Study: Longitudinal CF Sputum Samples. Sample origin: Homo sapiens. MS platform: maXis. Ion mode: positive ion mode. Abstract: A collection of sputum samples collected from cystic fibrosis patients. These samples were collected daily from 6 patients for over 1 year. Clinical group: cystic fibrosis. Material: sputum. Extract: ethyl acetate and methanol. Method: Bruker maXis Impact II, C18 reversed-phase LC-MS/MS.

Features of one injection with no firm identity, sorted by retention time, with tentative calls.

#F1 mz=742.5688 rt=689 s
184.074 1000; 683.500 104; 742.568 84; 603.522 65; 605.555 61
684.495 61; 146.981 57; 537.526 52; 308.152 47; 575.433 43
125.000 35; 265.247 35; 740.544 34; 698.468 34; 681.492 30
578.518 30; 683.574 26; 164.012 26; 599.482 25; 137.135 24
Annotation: A weak lead: PC O-34:3, C42H80NO7P, [M+H]+.
Peaks:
- m/z 537.526 C35H69O3+
- m/z 683.500 C39H72O7P+ (C3H9N lost)
- m/z 684.495 C38H71NO7P+ (C4H10 lost)
- m/z 742.568 C42H81NO7P+ (precursor)

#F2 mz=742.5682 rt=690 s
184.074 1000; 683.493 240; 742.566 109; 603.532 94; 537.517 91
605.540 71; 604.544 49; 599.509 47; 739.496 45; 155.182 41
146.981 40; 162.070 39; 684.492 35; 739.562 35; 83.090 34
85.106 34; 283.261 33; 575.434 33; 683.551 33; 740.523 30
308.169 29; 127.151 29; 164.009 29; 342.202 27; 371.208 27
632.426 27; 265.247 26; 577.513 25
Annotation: Probably PC O-34:3, C42H80NO7P, as [M+H]+.
Peaks:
- m/z 683.493 C39H72O7P+ (C3H9N lost)
- m/z 742.566 C42H81NO7P+ (precursor)

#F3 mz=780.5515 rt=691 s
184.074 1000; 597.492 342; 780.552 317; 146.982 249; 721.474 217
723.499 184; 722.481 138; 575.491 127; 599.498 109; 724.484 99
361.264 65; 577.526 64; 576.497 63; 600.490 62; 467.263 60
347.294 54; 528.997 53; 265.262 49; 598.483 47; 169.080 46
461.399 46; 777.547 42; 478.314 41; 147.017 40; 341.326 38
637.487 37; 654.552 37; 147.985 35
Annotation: Ion C44H79NO8P+, likely [M+H]+ of C44H78NO8P; structure open. Likely class: Glycerophospholipids.
Peaks:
- m/z 146.982 C4H4O4P+
- m/z 347.294 C23H39O2+
- m/z 461.399 C30H53O3+
- m/z 597.492 C39H65O4+
- m/z 721.474 C41H70O8P+ (C3H9N lost)
- m/z 722.481 C40H69NO8P+ (C4H10 lost)
- m/z 723.499 C41H72O8P+ (C3H7N lost)
- m/z 724.484 C40H71NO8P+ (C4H8 lost)
- m/z 780.552 C44H79NO8P+ (precursor)

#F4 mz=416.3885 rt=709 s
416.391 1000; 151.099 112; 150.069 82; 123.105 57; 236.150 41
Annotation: Best ion formula, uncertain: C28H50NO+. This scan alone may not settle the call.
Ranked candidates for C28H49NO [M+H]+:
- Cc1c(N)cc2c(c1C)OC(C)(CCCC(C)CCCC(C)CCCC(C)C)CC2, p=0.08
- Cc1cc2c(c(C)c1O)CCC(C)(CCCC(C)CCCC(C)CCCC(C)C)N2, p=0.07
- none of these, p=0.85

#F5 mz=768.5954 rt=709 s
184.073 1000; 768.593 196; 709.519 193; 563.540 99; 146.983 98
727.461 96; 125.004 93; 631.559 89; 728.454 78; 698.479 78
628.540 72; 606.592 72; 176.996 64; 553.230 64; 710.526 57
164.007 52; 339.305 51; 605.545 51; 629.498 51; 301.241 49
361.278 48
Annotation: A weak lead: PC O-36:4, C44H82NO7P, [M+H]+. This scan alone may not settle the call.
Peaks:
- m/z 146.983 C4H4O4P+
- m/z 176.996 C5H6O5P+
- m/z 339.305 C25H39+
- m/z 563.540 C37H71O3+
- m/z 606.592 C43H76N+
- m/z 628.540 C37H75NO4P+
- m/z 709.519 C41H74O7P+ (C3H9N lost)
- m/z 768.593 C44H83NO7P+ (precursor)

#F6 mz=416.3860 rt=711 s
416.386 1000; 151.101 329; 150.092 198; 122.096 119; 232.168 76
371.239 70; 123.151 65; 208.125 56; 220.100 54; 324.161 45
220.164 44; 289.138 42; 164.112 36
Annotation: Best ion formula, uncertain: C28H50NO+. Likely class: Prenol lipids.
Peaks:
- m/z 122.096 C8H12N+
- m/z 150.092 C9H12NO+
- m/z 232.168 C15H22NO+
- m/z 416.386 C28H50NO+ (precursor)
Ranked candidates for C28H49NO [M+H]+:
- Cc1c(N)cc2c(c1C)OC(C)(CCCC(C)CCCC(C)CCCC(C)C)CC2, p=0.11
- Cc1cc(N)c(C)c2c1OC(C)(CCCC(C)CCCC(C)CCCC(C)C)CC2, p=0.07
- Cc1cc2c(c(C)c1O)CCC(C)(CCCC(C)CCCC(C)CCCC(C)C)N2, p=0.04
- Cc1nc(C)c2c(c1C)OC(C)(CCCC(C)CCCC(C)CCCC(C)C)CC2 (in silico), p=0.03
- none of these, p=0.75

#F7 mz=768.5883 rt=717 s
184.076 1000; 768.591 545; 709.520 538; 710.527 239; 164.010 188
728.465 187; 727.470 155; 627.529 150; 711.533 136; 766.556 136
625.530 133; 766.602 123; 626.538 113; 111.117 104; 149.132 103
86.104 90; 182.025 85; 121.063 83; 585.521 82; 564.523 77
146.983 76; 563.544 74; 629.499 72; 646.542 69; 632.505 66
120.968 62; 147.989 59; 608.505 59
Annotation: Best ion formula, uncertain: C44H83NO7P+.
Peaks:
- m/z 111.117 C8H15+
- m/z 120.968 C2H2O4P+
- m/z 121.063 C8H9O+
- m/z 146.983 C4H4O4P+
- m/z 149.132 C11H17+
- m/z 164.010 C4H7NO4P+
- m/z 184.076 C12H10NO+
- m/z 563.544 C37H71O3+
- m/z 608.505 C33H71NO6P+
- m/z 625.530 C38H74O4P+
- m/z 709.520 C41H74O7P+ (C3H9N lost)
- m/z 711.533 C41H76O7P+ (C3H7N lost)
- m/z 768.591 C44H83NO7P+ (precursor)

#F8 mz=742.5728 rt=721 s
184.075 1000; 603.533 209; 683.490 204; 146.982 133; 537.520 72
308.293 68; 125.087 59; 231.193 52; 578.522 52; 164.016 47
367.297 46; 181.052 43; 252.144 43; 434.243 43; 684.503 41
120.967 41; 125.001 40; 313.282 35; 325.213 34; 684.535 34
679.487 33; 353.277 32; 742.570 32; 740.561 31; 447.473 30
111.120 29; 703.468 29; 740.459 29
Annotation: Probably PC O-34:3, C42H80NO7P, as [M+H]+.
Peaks:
- m/z 120.967 C2H2O4P+
- m/z 146.982 C4H4O4P+
- m/z 231.193 C13H27O3+
- m/z 308.293 C20H38NO+
- m/z 603.533 C39H71O4+
- m/z 684.503 C38H71NO7P+ (C4H10 lost)
- m/z 742.570 C42H81NO7P+ (precursor)
